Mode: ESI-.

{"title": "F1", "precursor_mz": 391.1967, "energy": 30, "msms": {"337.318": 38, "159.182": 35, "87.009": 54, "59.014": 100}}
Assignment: Ion formula probably C18H31O9-. It comes off at 6.1 min.
Fragment ions: 59.014 C2H3O2-; 87.009 C3H3O3-

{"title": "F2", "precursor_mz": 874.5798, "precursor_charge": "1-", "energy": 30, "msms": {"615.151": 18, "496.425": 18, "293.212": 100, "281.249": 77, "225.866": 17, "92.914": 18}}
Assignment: Probably PC 36:3;O2, C44H82NO10P, as [M+CH3COO]-. A better scan would help confirm this. It comes off at 6.1 min.
Fragment ions: 281.249 C18H33O2-; 293.212 C18H29O3-

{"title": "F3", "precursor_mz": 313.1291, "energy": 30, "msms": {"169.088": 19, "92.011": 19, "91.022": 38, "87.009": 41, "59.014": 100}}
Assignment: Ion formula probably C15H21O7-. A better scan would help confirm this. The spectrum may be mixed. It comes off at 6.1 min.
Fragment ions: 59.014 C2H3O2-; 87.009 C3H3O3-

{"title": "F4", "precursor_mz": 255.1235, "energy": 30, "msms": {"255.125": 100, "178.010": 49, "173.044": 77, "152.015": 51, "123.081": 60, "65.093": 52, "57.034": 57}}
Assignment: Ion formula probably C13H19O5-. A better scan would help confirm this. The spectrum may be mixed. It comes off at 6.1 min.

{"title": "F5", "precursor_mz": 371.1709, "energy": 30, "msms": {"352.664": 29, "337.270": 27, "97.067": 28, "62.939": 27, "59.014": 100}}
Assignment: Ion formula probably C18H27O8-. It comes off at 6.1 min.
Fragment ions: 59.014 C2H3O2-; 97.067 C6H9O-

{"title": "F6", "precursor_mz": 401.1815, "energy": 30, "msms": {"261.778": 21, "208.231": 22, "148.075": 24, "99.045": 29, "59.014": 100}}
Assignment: Ion formula probably C19H29O9-. The spectrum may be mixed. It comes off at 6.1 min.
Fragment ions: 59.014 C2H3O2-; 99.045 C5H7O2-

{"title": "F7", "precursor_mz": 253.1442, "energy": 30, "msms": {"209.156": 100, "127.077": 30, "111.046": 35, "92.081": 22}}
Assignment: Likely formula C14H22O4 ([M-H]-, ion C14H21O4-). The spectrum may be mixed. It comes off at 6.1 min.
Possible structures for C14H22O4 [M-H]- (probability): C=C1C(=O)OC(CCCCCCCC)C1C(=O)O: 0.26; 4-methyl-2-octyl-5-oxo-2H-furan-3-carboxylic acid, CCCCCCCCC1OC(=O)C(C)=C1C(=O)O: 0.05; other: 0.69
Fragment ions: 111.046 C6H7O2-; 127.077 C7H11O2-; 209.156 C13H21O2-

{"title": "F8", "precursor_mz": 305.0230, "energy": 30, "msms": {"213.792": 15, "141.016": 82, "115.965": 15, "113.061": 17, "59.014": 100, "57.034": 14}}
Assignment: Probably not a sample metabolite as such: salt cluster ion, C8H12O8Na3-. The spectrum may be mixed. It comes off at 6.1 min.

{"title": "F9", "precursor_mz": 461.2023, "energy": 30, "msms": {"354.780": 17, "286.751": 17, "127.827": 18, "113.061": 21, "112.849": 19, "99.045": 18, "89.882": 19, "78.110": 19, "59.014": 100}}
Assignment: Ion formula C21H33O11-; adduct and structure open. A better scan would help confirm this. The spectrum may be mixed. It comes off at 6.1 min.
Fragment ions: 59.014 C2H3O2-; 99.045 C5H7O2-; 113.061 C6H9O2-

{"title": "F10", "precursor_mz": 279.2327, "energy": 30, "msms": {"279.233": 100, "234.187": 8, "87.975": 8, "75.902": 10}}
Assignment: Ion formula probably C18H31O2-. This ion alone may not settle the call. It comes off at 6.1 min.

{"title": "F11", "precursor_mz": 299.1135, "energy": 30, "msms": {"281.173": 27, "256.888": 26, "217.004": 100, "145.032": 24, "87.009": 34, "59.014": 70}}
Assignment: Ion formula probably C14H19O7-. A better scan would help confirm this. The spectrum may be mixed. It comes off at 6.1 min.

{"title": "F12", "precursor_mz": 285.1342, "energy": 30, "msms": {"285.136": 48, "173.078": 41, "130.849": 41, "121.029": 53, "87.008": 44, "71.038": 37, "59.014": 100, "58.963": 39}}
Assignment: Ion formula probably C14H21O6-. The spectrum may be mixed. It comes off at 6.1 min.
Fragment ions: 59.014 C2H3O2-; 87.008 C3H3O3-; 121.029 C7H5O2-; 285.136 precursor

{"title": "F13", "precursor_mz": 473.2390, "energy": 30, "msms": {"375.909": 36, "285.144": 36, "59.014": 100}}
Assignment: Ion formula probably C23H37O10-. A better scan would help confirm this. The spectrum may be mixed. It comes off at 6.1 min.
Fragment ions: 59.014 C2H3O2-

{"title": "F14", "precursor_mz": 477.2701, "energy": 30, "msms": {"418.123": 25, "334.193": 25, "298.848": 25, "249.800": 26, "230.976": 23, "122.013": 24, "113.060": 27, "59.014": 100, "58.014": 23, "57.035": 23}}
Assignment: Ion formula probably C23H41O10-. This ion alone may not settle the call. Much of the strong signal is not assigned to this ion. The spectrum may be mixed. It comes off at 6.1 min.

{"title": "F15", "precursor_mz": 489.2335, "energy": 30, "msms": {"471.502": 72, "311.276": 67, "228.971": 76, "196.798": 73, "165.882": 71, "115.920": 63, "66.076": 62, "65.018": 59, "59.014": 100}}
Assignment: Ion formula probably C23H37O11-. This ion alone may not settle the call. Much of the strong signal is not assigned to this ion. The spectrum may be mixed. It comes off at 6.1 min.

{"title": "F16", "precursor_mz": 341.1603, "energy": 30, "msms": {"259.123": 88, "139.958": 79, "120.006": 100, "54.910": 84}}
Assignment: Ion formula probably C17H25O7-. A better scan would help confirm this. The spectrum may be mixed. It comes off at 6.1 min.

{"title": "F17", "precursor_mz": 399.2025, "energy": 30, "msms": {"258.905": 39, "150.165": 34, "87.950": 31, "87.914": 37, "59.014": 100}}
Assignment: Ion formula C20H31O8-; adduct and structure open. A better scan would help confirm this. Much of the strong signal is not assigned to this ion. The spectrum may be mixed. It comes off at 6.1 min.

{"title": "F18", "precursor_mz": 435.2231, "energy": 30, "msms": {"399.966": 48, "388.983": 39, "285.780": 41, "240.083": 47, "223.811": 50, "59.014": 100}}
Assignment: Ion formula probably C20H35O10-. A better scan would help confirm this. Much of the strong signal is not assigned to this ion. It comes off at 6.1 min.

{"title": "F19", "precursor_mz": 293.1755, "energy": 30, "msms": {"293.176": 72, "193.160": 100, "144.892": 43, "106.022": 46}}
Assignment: Likely formula C17H26O4 ([M-H]-, ion C17H25O4-). It comes off at 6.1 min.
Fragment ions: 193.160 C13H21O-; 293.176 precursor

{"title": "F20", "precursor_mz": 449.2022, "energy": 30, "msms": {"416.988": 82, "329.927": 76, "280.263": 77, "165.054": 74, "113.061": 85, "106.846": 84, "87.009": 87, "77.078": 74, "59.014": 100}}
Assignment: Ion formula probably C20H33O11-. Much of the strong signal is not assigned to this ion. The spectrum may be mixed. It comes off at 6.1 min.

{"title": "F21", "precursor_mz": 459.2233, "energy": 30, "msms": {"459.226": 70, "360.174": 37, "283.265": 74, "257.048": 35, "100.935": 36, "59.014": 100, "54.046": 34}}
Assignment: Ion formula probably C22H35O10-. A better scan would help confirm this. The spectrum may be mixed. It comes off at 6.1 min.

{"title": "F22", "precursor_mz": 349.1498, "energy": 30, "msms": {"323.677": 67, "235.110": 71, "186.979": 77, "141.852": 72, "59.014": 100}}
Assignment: Ion formula C15H25O9-; adduct and structure open. This ion alone may not settle the call. Much of the strong signal is not assigned to this ion. The spectrum may be mixed. It comes off at 6.1 min.

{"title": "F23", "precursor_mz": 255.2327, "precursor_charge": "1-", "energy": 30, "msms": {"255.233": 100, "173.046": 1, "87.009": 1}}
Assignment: Ion formula C16H31O2-; adduct and structure open. A better scan would help confirm this. It comes off at 6.1 min.

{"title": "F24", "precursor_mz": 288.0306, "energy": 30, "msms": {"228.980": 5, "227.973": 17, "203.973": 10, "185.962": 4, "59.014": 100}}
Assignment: Formula candidates: C11H12Cl2N3O2-, score 0.77. The first would be C11H13Cl2N3O2 as [M-H]-. Assuming C11H12Cl2N3O2-: peaks explained: 227.973 C8H4Cl2N3O-, 203.973 C6H4Cl2N3O-, 185.962 C6H2Cl2N3-, 59.014 C2H3O2-. The spectrum may be mixed. It comes off at 6.1 min.

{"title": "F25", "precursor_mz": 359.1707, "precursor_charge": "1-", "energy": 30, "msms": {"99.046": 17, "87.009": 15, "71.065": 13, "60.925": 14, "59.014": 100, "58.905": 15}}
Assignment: Ion formula C17H27O8-; adduct and structure open. A better scan would help confirm this. The spectrum may be mixed. It comes off at 6.1 min.
Fragment ions: 59.014 C2H3O2-; 87.009 C3H3O3-

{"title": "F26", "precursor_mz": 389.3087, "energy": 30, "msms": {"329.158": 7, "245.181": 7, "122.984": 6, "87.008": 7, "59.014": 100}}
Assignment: Formula candidates: C22H45O3S-, score 0.26. The spectrum may be mixed. It comes off at 6.1 min.

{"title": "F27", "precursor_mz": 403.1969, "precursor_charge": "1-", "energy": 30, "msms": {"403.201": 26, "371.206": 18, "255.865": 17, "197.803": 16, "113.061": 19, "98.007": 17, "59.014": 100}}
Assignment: Ion formula C19H31O9-; adduct and structure open. A better scan would help confirm this. It comes off at 6.1 min.
Fragment ions: 59.014 C2H3O2-; 113.061 C6H9O2-; 403.201 precursor

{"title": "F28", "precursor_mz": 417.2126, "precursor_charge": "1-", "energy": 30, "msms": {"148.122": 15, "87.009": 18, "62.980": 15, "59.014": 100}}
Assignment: Ion formula C20H33O9-; adduct and structure open. A better scan would help confirm this. The spectrum may be mixed. It comes off at 6.1 min.
Fragment ions: 59.014 C2H3O2-; 87.009 C3H3O3-

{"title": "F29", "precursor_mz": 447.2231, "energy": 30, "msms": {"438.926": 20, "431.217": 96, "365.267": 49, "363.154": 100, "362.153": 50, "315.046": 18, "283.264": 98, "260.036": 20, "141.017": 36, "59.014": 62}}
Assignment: Ion formula probably C21H35O10-. A better scan would help confirm this. Much of the strong signal is not assigned to this ion. The spectrum may be mixed. It comes off at 6.1 min.

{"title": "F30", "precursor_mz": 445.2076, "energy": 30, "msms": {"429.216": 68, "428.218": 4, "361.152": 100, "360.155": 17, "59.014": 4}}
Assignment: Ion formula probably C21H33O10-. A better scan would help confirm this. The spectrum may be mixed. It comes off at 6.1 min.

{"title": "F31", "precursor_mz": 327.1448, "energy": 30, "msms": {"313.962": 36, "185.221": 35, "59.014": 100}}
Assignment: Ion formula probably C16H23O7-. A better scan would help confirm this. The spectrum may be mixed. It comes off at 6.1 min.
Fragment ions: 59.014 C2H3O2-

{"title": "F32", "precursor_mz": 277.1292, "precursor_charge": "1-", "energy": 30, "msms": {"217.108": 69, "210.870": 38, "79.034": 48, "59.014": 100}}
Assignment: Ion formula probably C12H21O7-. The spectrum may be mixed. It comes off at 6.1 min.
Fragment ions: 59.014 C2H3O2-; 217.108 C10H17O5-

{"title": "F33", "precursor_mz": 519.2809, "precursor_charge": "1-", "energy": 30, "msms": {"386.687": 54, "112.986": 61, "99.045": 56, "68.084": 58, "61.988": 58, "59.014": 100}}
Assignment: Ion formula probably C25H43O11-. A better scan would help confirm this. Much of the strong signal is not assigned to this ion. The spectrum may be mixed. It comes off at 6.1 min.

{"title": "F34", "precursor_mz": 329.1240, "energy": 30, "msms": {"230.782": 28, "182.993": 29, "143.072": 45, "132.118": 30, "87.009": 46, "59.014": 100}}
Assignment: Ion formula probably C15H21O8-. A better scan would help confirm this. The spectrum may be mixed. It comes off at 6.1 min.
Fragment ions: 59.014 C2H3O2-; 87.009 C3H3O3-

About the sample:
Organism or sample type: Caenorhabditis elegans
MS platform: Thermo Orbitrap ID-X Tribrid
Study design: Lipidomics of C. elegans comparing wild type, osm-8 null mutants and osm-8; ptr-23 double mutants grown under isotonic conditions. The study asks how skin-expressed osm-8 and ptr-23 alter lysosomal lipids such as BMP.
Time: day 1 adult
Medium: NGM plates with OP50, 51 mM NaCl
Genotype: osm-8(dr170) mutant
Material: whole worms (day 1 adults)
Method: negative mode lipidomics, C18
Study: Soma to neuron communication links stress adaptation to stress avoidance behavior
